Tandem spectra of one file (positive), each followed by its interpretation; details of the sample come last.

{"id": 1, "precursor_mz": 423.4297, "z": "1+", "peaks": [[98.0963,92,"C6H12N+"],[99.0915,894,"C5H11N2+"],[109.1009,46,"C8H13+"],[112.0754,38,"C6H10NO+"],[123.1165,215,"C9H15+"],[140.1430,741,"C9H18N+"],[155.1538,132,"C9H19N2+"],[169.1331,39,"C9H17N2O+"],[183.1486,38,"C10H19N2O+"],[350.3406,66,"C23H44NO+ loss of C4H11N"],[367.2392,50],[377.3770,88,"C26H49O+ loss of CH6N2"],[405.3712,116],[423.4299,999,"C27H55N2O+ (precursor)"]]}
-> [M+H]+ of C27H54N2O; a weak lead is N-(2,2,6,6-tetramethylpiperidin-4-yl)octadecanamide, CCCCCCCCCCCCCCCCCC(=O)NC1CC(C)(C)NC(C)(C)C1 or something close to it. (p = 0.65). Observed at 2059 s.
Structure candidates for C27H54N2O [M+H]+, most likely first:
  N-(2,2,6,6-tetramethylpiperidin-4-yl)octadecanamide, CCCCCCCCCCCCCCCCCC(=O)NC1CC(C)(C)NC(C)(C)C1: 0.65
  none of these: 0.35

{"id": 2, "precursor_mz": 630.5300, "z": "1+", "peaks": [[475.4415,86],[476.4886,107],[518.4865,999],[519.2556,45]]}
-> Likely inorganic or metal-containing ion. A better scan would help confirm this. (p = 0.75). Observed at 2049 s.

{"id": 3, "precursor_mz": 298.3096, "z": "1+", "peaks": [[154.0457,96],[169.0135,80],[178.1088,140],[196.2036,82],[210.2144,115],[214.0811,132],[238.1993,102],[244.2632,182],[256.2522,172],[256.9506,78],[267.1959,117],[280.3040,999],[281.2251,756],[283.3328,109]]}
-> Ion formula probably C19H40NO+. Observed at 2065 s.

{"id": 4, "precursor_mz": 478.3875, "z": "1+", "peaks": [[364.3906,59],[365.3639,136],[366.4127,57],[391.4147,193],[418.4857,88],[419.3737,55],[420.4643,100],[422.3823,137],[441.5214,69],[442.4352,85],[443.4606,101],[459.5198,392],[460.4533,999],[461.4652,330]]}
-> Ion formula C29H52NO4+; adduct and structure open. A better scan would help confirm this. Some main peaks are unassigned, so the spectrum may be mixed. Observed at 2052 s.

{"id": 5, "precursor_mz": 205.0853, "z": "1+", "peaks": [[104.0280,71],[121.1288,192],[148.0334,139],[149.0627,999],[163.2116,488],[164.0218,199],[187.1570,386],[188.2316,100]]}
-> Ion formula probably C12H13O3+. May be an in-source fragment. Some main peaks are unassigned, so the spectrum may be mixed. Observed at 2056 s.

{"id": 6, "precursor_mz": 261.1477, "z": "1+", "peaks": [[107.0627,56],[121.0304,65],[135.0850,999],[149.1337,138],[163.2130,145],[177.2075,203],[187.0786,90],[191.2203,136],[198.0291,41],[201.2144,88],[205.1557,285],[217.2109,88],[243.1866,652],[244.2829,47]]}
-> Ion formula C16H21O3+; adduct and structure open. A better scan would help confirm this. Some main peaks are unassigned, so the spectrum may be mixed. Observed at 2062 s.

{"id": 7, "precursor_mz": 531.3200, "z": "1+", "peaks": [[213.0304,42,"C9H10O4P+"],[307.1081,51,"C16H20O4P+"],[363.1635,269],[419.1973,999,"C23H32O5P+"],[475.2592,362,"C27H40O5P+ loss of C4H8"]]}
-> Ion formula probably C31H48O5P+. (p = 0.62). Observed at 2058 s.

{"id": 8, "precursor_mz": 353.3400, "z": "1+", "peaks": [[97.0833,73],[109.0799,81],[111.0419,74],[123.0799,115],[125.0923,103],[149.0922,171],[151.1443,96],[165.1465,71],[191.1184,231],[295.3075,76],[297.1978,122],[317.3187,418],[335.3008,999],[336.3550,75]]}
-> Ion formula C23H45O2+; adduct and structure open. A better scan would help confirm this. Some main peaks are unassigned, so the spectrum may be mixed. Observed at 2057 s.

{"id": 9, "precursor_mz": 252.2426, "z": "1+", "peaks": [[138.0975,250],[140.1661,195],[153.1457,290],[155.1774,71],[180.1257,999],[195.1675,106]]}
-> Ion formula C15H30N3+; adduct and structure open. A better scan would help confirm this. Some main peaks are unassigned, so the spectrum may be mixed. Observed at 2054 s.

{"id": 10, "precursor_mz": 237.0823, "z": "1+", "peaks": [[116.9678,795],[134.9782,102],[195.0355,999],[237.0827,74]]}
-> Probably not a sample metabolite as such: calcium adduct ion, CaC8H21O3S+. (p = 0.93). Observed at 2054 s.

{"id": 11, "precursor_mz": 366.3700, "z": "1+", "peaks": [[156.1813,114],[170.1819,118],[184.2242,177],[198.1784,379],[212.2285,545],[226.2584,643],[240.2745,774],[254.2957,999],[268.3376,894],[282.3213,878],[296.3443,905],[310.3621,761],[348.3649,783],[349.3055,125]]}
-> Ion formula C24H48NO+; adduct and structure open. A better scan would help confirm this. Some main peaks are unassigned, so the spectrum may be mixed. Observed at 2068 s.

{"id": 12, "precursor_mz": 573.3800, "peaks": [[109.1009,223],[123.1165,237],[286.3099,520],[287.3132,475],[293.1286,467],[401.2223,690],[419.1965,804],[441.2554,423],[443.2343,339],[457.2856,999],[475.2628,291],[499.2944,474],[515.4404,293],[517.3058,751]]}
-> Low-mass fragments fit 123.1165 C9H15+, 109.1009 C8H13+. Observed at 2067 s.

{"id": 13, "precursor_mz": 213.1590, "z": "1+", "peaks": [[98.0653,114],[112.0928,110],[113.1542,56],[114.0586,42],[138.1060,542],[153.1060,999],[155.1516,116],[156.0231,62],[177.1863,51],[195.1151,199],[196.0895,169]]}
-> Ion formula probably C11H21N2O2+. Some main peaks are unassigned, so the spectrum may be mixed. Observed at 2079 s.

{"id": 14, "precursor_mz": 471.3453, "z": "1+", "peaks": [[95.0853,150,"C7H11+"],[109.1009,264,"C8H13+"],[123.1165,202,"C9H15+"],[151.1476,114,"C11H19+"],[163.1476,293,"C12H19+"],[165.1631,321,"C12H21+"],[181.1579,129,"C12H21O+"],[205.1579,139,"C14H21O+"],[209.1528,597,"C13H21O2+"],[233.1528,170,"C15H21O2+"],[251.1632,131,"C15H23O3+"],[345.2051,110,"C21H29O4+"],[359.1754,116],[415.2379,999]]}
-> Ion formula probably C30H47O4+. (p = 0.86). Observed at 2070 s.

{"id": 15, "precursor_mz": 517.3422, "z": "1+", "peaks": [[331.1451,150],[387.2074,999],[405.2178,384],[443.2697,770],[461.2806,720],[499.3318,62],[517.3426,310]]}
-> Losses from the precursor: C4H8 to 461.2806. Ranked ion formulas (unconfirmed): C31H50O4P+ (score 0.40, explains 98%); C33H45N2O3+ (score 0.11, explains 94%). Observed at 2065 s.

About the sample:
Organism: Homo sapiens
Acquired on: LTQ Orbitrap Velos
Study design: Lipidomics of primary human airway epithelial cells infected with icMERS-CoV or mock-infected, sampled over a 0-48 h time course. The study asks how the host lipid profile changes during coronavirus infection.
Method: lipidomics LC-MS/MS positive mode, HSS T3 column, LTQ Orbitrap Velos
Treatment: mock infection
Material: primary human airway epithelial cells
Time: 0 h
Title: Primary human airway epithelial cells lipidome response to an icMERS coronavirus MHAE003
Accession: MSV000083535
